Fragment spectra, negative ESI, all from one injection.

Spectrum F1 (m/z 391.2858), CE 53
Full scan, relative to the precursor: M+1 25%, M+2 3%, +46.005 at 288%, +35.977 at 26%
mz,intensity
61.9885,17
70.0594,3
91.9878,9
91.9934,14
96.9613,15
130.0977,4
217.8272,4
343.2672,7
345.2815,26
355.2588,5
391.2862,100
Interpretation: Ion formula C24H39O4-; adduct and structure open. This scan alone may not settle the call. tR 1.3 min.

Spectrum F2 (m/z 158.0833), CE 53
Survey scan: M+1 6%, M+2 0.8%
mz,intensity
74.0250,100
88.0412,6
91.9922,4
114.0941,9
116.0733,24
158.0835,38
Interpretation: Precursor loses C2H2O to 116.0733. By mass alone: 74.0250 C2H4NO2-. Formula: undetermined. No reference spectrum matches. tR 1.4 min.

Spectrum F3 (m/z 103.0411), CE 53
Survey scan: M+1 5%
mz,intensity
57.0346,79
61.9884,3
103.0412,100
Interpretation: Precursor loses CH2O2 to 57.0346. By mass alone: 57.0346 C3H5O-. Formula: undetermined. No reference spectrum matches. tR 1.4 min.

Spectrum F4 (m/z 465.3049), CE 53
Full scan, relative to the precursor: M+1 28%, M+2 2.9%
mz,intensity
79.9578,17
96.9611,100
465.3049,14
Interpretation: [M-H]- of C27H46O4S; probably cholesterol sulfate, CC(C)CCCC(C)C1CCC2C3CC=C4CC(OS(=O)(=O)O)CCC4(C)C3CCC12C or a near isomer. This scan alone may not settle the call. tR 1.5 min.
Fragment ions: 96.9611: HO4S- | 465.3049: C27H45O4S- (precursor)
Chance of each structure for C27H46O4S [M-H]-: cholesterol sulfate, CC(C)CCCC(C)C1CCC2C3CC=C4CC(OS(=O)(=O)O)CCC4(C)C3CCC12C: 42% | something else: 58%

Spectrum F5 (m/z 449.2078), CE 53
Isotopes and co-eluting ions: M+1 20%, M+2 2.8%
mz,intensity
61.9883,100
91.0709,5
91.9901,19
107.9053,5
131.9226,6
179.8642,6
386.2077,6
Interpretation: Ranked ion formulas (unconfirmed): C26H29N2O5- (score 0.38, explains 55%). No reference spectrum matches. tR 1.3 min.

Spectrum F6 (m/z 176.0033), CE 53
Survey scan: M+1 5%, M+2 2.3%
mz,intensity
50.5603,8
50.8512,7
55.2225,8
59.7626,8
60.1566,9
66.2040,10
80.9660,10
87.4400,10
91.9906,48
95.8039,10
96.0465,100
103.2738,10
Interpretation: Likely formula C5H7NO4S ([M-H]-, ion C5H6NO4S-). tR 1.4 min.
Fragment ions: 80.9660: HO3S- (C5H5NO lost) | 96.0465: C5H6NO- (SO3 lost)

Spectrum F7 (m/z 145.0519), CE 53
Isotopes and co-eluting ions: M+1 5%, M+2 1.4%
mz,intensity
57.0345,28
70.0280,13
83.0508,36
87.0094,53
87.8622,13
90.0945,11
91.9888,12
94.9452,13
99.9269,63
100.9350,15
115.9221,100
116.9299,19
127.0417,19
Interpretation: Precursor loses H2O to 127.0417. By mass alone: 57.0345 C3H5O-. Formula: undetermined. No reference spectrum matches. tR 1.4 min.

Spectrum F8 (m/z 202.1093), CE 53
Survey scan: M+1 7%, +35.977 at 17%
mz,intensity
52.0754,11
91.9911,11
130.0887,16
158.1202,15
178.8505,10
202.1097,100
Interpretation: Ion formula probably C9H16NO4-. This scan alone may not settle the call. tR 1.4 min.

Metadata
Sample origin: Mus musculus
Mass spectrometer: Thermo Q Exactive Orbitrap
Sample metadata: material: duodenum intestinal content; chromatography: HILIC; Merck SeQuant ZIC-HILIC (150 x 2.1 mm, 5 µm)
Dataset: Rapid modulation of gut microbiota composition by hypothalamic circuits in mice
